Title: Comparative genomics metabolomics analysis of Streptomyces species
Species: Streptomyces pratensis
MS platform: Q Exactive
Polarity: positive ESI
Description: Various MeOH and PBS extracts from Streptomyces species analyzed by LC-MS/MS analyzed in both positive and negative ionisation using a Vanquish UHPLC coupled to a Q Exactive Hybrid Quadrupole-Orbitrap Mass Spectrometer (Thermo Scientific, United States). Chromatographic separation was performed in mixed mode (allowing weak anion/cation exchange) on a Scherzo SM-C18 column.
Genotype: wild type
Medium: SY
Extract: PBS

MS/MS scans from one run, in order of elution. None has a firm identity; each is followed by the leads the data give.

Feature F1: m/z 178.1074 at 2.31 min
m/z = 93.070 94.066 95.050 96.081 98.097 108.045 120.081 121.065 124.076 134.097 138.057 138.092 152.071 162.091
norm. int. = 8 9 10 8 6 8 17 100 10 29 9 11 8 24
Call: Tentative composition C7H16NO4+. Another ion of the same compound would help confirm this. Much of the strong signal is not assigned to this ion.

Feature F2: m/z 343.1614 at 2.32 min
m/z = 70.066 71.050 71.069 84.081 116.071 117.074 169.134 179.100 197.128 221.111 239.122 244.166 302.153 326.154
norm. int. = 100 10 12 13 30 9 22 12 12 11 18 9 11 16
assignment = [C4H8N+] [C4H7O+] - [C5H10N+] [C5H10NO2+] - [C9H17N2O+] - [C10H17N2O2+] - - [C11H22N3O3+ loss of C3HNO3] - -
Call: Tentative composition C14H23N4O6+. Another ion of the same compound would help confirm this.

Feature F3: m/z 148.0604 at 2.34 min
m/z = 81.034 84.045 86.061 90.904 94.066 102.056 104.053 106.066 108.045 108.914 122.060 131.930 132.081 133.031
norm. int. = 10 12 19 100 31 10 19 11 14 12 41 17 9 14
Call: Tentative composition C5H10NO4+. Possibly formed in the source. Much of the strong signal is not assigned to this ion.
